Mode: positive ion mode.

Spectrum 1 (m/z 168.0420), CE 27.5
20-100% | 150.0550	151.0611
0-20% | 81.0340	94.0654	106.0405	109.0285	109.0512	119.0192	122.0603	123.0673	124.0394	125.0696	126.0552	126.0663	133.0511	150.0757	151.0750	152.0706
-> Fragments with one fitting formula: 133.0511 C6H5N4+, 124.0394 C6H6NO2+, 109.0285 C6H5O2+. Formula: undetermined. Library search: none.

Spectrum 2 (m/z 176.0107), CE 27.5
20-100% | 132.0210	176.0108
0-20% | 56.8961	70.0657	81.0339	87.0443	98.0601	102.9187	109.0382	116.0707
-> Mass differences fit CO2 to 132.0210. Tentative formulas, best first: C6H7ClNO3+, score 0.53. If right, neutral C6H6ClNO3, [M+H]+. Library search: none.

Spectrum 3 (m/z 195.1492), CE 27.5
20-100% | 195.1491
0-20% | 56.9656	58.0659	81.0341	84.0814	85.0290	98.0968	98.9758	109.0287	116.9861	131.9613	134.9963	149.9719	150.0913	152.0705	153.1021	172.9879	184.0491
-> Tentative composition C11H19N2O+. (p = 0.77).
Peak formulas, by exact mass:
- 58.0659 C3H8N+
- 81.0341 C5H5O+
- 84.0814 C5H10N+
- 98.0968 C6H12N+ (loss of C5H7NO)
- 150.0913 C9H12NO+ (loss of C2H7N)
- 153.1021 C8H13N2O+ (loss of C3H6)
- 195.1491 C11H19N2O+ (precursor)

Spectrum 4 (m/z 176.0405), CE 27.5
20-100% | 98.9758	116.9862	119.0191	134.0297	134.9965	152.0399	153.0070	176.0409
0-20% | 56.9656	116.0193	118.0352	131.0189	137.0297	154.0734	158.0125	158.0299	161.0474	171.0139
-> Mass differences fit H2O to 158.0299, C2H2O to 134.0297. Formula: undetermined. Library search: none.

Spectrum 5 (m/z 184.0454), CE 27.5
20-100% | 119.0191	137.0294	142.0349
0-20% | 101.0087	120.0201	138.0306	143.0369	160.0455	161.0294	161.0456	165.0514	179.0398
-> Reads as magnesium adduct ion (MgC6H10NO4+). (p = 0.63).

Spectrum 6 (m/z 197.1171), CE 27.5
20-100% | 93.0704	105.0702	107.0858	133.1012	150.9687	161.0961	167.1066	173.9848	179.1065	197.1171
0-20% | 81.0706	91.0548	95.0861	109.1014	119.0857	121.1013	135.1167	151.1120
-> [M+H]+ of C11H16O3, probably Loliolide, CC1(C)CC(O)CC2(C)OC(=O)C=C12. (p = 0.72).
Peak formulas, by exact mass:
- 81.0706 C6H9+
- 91.0548 C7H7+
- 93.0704 C7H9+
- 95.0861 C7H11+
- 105.0702 C8H9+ (loss of C3H8O3)
- 107.0858 C8H11+ (loss of C3H6O3)
- 109.1014 C8H13+ (loss of C3H4O3)
- 119.0857 C9H11+ (loss of C2H6O3)
- 121.1013 C9H13+ (loss of C2H4O3)
- 133.1012 C10H13+ (loss of CH2O2 + H2O)
- 135.1167 C10H15+ (loss of CH2O3)
- 151.1120 C10H15O+ (loss of CH2O2)
- 161.0961 C11H13O+ (loss of 2 H2O)
- 167.1066 C10H15O2+ (loss of CH2O)
- 179.1065 C11H15O2+ (loss of H2O)
- 197.1171 C11H17O3+ (precursor)
Chance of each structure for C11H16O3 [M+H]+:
- 0.72 Loliolide, CC1(C)CC(O)CC2(C)OC(=O)C=C12
- 0.05 CC1C2CC(C1CO)C1C(=O)OCC21
- 0.23 something else

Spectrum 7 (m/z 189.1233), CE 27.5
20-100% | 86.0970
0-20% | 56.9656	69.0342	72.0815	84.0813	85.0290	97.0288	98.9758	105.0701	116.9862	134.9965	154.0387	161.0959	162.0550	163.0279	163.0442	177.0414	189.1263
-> Ion C8H17N2O3+, likely [M+H]+ of C8H16N2O3; structure open. Class: Carboxylic acids and derivatives. (p = 0.89).
Peak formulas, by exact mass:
- 69.0342 C4H5O+
- 72.0815 C4H10N+
- 84.0813 C5H10N+
- 85.0290 C4H5O2+
- 86.0970 C5H12N+
- 97.0288 C5H5O2+ (loss of C3H12N2O)

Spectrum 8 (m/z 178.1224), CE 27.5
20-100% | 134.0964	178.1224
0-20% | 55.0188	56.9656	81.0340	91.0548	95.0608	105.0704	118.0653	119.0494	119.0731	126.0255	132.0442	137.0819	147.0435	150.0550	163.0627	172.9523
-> Ion C11H16NO+, likely [M+H]+ of C11H15NO; structure open. (p = 0.71).
Peak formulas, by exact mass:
- 91.0548 C7H7+ (loss of C4H9NO)
- 118.0653 C8H8N+ (loss of C3H8O)
- 119.0494 C8H7O+ (loss of C3H9N)
- 119.0731 C8H9N+•
- 134.0964 C9H12N+ (loss of C2H4O)
- 178.1224 C11H16NO+ (precursor)

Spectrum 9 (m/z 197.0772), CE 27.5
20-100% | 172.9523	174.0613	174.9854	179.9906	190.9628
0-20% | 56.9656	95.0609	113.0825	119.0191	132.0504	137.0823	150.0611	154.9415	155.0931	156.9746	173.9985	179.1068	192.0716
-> Fragments with one fitting formula: 113.0825 C4H9N4+. Formula: undetermined. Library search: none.

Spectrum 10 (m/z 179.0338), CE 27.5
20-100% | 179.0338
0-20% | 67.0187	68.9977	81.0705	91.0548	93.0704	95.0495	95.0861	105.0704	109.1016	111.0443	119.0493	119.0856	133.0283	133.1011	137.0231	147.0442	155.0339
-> Ion C9H7O4+, likely [M+H]+ of C9H6O4; structure open.

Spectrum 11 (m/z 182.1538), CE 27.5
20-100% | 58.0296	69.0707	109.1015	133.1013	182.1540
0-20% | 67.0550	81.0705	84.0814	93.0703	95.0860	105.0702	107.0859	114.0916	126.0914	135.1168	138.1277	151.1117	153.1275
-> Ion C11H20NO+, likely [M+H]+ of C11H19NO; structure open. (p = 0.84).
Peak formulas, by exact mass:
- 58.0296 C2H4NO+
- 67.0550 C5H7+
- 69.0707 C5H9+
- 81.0705 C6H9+
- 84.0814 C5H10N+ (loss of C6H10O)
- 93.0703 C7H9+ (loss of C4H11NO)
- 95.0860 C7H11+ (loss of C4H9NO)
- 105.0702 C8H9+ (loss of C3H11NO)
- 107.0859 C8H11+ (loss of C3H9NO)
- 109.1015 C8H13+ (loss of C3H7NO)
- 114.0916 C6H12NO+ (loss of C5H8)
- 126.0914 C7H12NO+ (loss of C4H8)
- 133.1013 C10H13+ (loss of CH7NO)
- 135.1168 C10H15+ (loss of CH5NO)
- 138.1277 C9H16N+ (loss of C2H4O)
- 151.1117 C10H15O+ (loss of CH5N)
- 153.1275 C10H17O+ (loss of CH3N)
- 182.1540 C11H20NO+ (precursor)

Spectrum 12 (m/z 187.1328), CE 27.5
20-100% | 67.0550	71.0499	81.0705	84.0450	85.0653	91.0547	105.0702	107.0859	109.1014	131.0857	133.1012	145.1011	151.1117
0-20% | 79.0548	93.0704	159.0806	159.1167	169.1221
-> Ion C10H19O3+, likely [M+H]+ of C10H18O3; structure open. (p = 0.81).
Peak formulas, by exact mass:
- 67.0550 C5H7+
- 71.0499 C4H7O+
- 79.0548 C6H7+
- 81.0705 C6H9+
- 85.0653 C5H9O+
- 91.0547 C7H7+ (loss of C3H12O3)
- 93.0704 C7H9+ (loss of C3H10O3)
- 105.0702 C8H9+ (loss of C2H10O3)
- 107.0859 C8H11+ (loss of C2H8O3)
- 109.1014 C8H13+ (loss of C2H6O3)
- 133.1012 C10H13+ (loss of 3 H2O)
- 151.1117 C10H15O+ (loss of 2 H2O)
- 169.1221 C10H17O2+ (loss of H2O)

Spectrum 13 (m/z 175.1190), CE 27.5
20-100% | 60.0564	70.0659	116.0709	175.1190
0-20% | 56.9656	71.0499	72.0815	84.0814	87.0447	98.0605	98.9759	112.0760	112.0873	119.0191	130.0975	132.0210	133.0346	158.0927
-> [M+H]+ of C6H14N4O2, probably Arginine, NC(N)=NCCCC(N)C(=O)O. Class: Carboxylic acids and derivatives. (p = 0.84).
Peak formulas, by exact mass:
- 70.0659 C4H8N+
- 72.0815 C4H10N+
- 98.0605 C5H8NO+ (loss of CH7N3O)
- 116.0709 C5H10NO2+ from *CCCC(N)C(=O)O
- 130.0975 C5H12N3O+ (loss of CH3NO)
- 158.0927 C6H12N3O2+ (loss of NH3)
- 175.1190 C6H15N4O2+ (precursor)
Chance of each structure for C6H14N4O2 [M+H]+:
- 0.84 Arginine, NC(N)=NCCCC(N)C(=O)O
- 0.16 something else

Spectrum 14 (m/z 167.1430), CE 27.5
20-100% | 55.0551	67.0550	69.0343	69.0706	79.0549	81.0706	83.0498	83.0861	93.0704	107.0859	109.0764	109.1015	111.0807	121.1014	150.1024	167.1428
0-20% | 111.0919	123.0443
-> Mass differences fit C2H6O to 121.1014, C4H8 to 111.0807. Fragments with one fitting formula: 121.1014 C9H13+, 111.0919 C6H11N2+, 111.0807 C7H11O+, 109.1015 C8H13+, 109.0764 C6H9N2+, 107.0859 C8H11+, 93.0704 C7H9+, 83.0861 C6H11+, 83.0498 C5H7O+, 81.0706 C6H9+, 79.0549 C6H7+. Formula: undetermined. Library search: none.

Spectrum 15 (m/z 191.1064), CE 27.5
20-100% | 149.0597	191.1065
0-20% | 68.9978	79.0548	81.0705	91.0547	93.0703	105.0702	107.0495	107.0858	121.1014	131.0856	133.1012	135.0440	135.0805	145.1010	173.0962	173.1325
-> [M+H]+ of C12H14O2, probably CCC=Cc1oc(O)c2c1CCC=C2. (p = 0.76).
Peak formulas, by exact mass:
- 68.9978 C3HO2+
- 79.0548 C6H7+
- 81.0705 C6H9+
- 91.0547 C7H7+
- 93.0703 C7H9+ (loss of C5H6O2)
- 105.0702 C8H9+ (loss of C4H6O2)
- 107.0495 C7H7O+ (loss of C5H8O)
- 107.0858 C8H11+ (loss of C4H4O2)
- 121.1014 C9H13+ (loss of C3H2O2)
- 131.0856 C10H11+ (loss of C2H4O2)
- 133.1012 C10H13+ (loss of C2H2O2)
- 135.0440 C8H7O2+ from *c1oc(O)c2c1CCC=C2
- 135.0805 C9H11O+ (loss of C3H4O)
- 145.1010 C11H13+ (loss of CH2O2)
- 149.0597 C9H9O2+ (loss of C3H6)
- 173.0962 C12H13O+ (loss of H2O)
- 191.1065 C12H15O2+ (precursor)
Chance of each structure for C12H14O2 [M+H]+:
- 0.76 CCC=Cc1oc(O)c2c1CCC=C2
- 0.03 CC(C)=CCC1=C(C)C(=O)C=CC1=O
- 0.21 something else

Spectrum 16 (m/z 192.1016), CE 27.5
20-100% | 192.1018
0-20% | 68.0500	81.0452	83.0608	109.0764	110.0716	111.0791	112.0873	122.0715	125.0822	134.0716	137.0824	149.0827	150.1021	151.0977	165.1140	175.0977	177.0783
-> Tentative composition C11H14NO2+.

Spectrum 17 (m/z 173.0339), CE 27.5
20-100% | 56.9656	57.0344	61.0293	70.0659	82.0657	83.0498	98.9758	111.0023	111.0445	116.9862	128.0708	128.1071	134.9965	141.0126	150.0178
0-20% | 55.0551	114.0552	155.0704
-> Formula: undetermined. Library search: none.

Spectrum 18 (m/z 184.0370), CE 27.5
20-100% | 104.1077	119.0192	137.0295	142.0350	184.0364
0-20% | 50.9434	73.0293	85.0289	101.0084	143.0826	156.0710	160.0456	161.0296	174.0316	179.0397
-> Fragments with one fitting formula: 85.0289 C4H5O2+. Formula: undetermined. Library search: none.

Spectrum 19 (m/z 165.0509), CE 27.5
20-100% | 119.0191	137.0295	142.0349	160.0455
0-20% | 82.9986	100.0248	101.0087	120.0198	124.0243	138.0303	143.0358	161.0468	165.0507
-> Reads as magnesium adduct ion (MgC6H9N2O2+). (p = 0.76).

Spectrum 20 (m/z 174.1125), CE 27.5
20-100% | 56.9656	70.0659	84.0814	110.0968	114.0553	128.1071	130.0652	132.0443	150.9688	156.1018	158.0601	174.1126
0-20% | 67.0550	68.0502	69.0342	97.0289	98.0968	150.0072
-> Ion C8H16NO3+, likely [M+H]+ of C8H15NO3; structure open. (p = 0.79).
Peak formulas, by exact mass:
- 67.0550 C5H7+
- 68.0502 C4H6N+
- 69.0342 C4H5O+
- 70.0659 C4H8N+
- 84.0814 C5H10N+ (loss of C3H6O3)
- 97.0289 C5H5O2+ (loss of C3H11NO)
- 98.0968 C6H12N+ (loss of C2H4O3)
- 110.0968 C7H12N+ (loss of CH2O2 + H2O)
- 114.0553 C5H8NO2+ (loss of C3H8O)
- 128.1071 C7H14NO+ (loss of CH2O2)
- 156.1018 C8H14NO2+ (loss of H2O)
- 174.1126 C8H16NO3+ (precursor)

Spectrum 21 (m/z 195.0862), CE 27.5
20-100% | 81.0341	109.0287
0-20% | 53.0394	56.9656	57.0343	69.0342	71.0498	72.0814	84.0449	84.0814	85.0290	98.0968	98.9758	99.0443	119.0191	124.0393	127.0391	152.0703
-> Tentatively Quebrachitol, COC1C(O)C(O)C(O)C(O)C1O or a related isomer (C7H14O6, [M+H]+). Class: Organooxygen compounds. (p = 0.56).
Peak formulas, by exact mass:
- 53.0394 C4H5+
- 57.0343 C3H5O+
- 69.0342 C4H5O+
- 71.0498 C4H7O+
- 81.0341 C5H5O+
- 85.0290 C4H5O2+
- 99.0443 C5H7O2+ (loss of C2H8O4)
- 109.0287 C6H5O2+ (loss of CH10O4)
- 127.0391 C6H7O3+ (loss of CH8O3)
Chance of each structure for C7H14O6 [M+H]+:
- 0.56 Quebrachitol, COC1C(O)C(O)C(O)C(O)C1O
- 0.04 COCC1(O)C(O)C(O)C(O)C1O (in silico)
- 0.40 something else

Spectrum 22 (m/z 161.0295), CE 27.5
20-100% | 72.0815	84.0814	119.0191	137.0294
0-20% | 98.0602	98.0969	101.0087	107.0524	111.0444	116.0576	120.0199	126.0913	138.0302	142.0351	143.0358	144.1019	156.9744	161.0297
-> Reads as magnesium adduct ion (MgC4H9O5+). (p = 0.83).

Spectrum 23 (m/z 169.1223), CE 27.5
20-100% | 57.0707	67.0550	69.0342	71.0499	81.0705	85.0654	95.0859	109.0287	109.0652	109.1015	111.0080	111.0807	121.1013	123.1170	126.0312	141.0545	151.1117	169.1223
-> Composition C10H17O2+; not identified further. (p = 1.00).
Peak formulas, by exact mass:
- 57.0707 C4H9+
- 67.0550 C5H7+
- 69.0342 C4H5O+
- 71.0499 C4H7O+ (loss of C6H10O)
- 81.0705 C6H9+ (loss of C4H8O2)
- 85.0654 C5H9O+ (loss of C5H8O)
- 95.0859 C7H11+ (loss of C3H6O2)
- 109.0652 C7H9O+ (loss of C3H8O)
- 109.1015 C8H13+ (loss of C2H4O2)
- 111.0807 C7H11O+ (loss of C3H6O)
- 121.1013 C9H13+ (loss of CH4O2)
- 123.1170 C9H15+ (loss of CH2O2)
- 151.1117 C10H15O+ (loss of H2O)
- 169.1223 C10H17O2+ (precursor)

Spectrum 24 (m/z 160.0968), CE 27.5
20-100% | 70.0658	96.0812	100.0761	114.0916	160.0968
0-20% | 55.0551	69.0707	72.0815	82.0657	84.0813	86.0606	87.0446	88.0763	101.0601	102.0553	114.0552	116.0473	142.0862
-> Ion C7H14NO3+, likely [M+H]+ of C7H13NO3; structure open. (p = 0.88).
Peak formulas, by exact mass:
- 55.0551 C4H7+
- 69.0707 C5H9+ (loss of C2H5NO3)
- 70.0658 C4H8N+ (loss of C3H6O3)
- 72.0815 C4H10N+ (loss of C3H4O3)
- 82.0657 C5H8N+ (loss of C2H6O3)
- 84.0813 C5H10N+ (loss of C2H4O3)
- 86.0606 C4H8NO+ (loss of C3H6O2)
- 87.0446 C4H7O2+ (loss of C3H7NO)
- 88.0763 C4H10NO+ (loss of C3H4O2)
- 96.0812 C6H10N+ (loss of CH2O2 + H2O)
- 100.0761 C5H10NO+ (loss of C2H4O2)
- 101.0601 C5H9O2+ (loss of C2H5NO)
- 102.0553 C4H8NO2+ (loss of C3H6O)
- 114.0552 C5H8NO2+ (loss of C2H6O)
- 114.0916 C6H12NO+ (loss of CH2O2)
- 142.0862 C7H12NO2+ (loss of H2O)
- 160.0968 C7H14NO3+ (precursor)

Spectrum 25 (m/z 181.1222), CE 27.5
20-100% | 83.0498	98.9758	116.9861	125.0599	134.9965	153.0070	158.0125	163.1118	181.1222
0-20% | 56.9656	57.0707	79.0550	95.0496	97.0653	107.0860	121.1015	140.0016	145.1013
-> Ion C11H17O2+, likely [M+H]+ of C11H16O2; structure open. Much of the strong signal is not assigned to this ion.

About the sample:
Study organism: Ormosia hosiei
Mass spectrometer: Q Exactive
Project: Reference metabolome of Ormosia hosiei, several tissues, redundant spectra removed
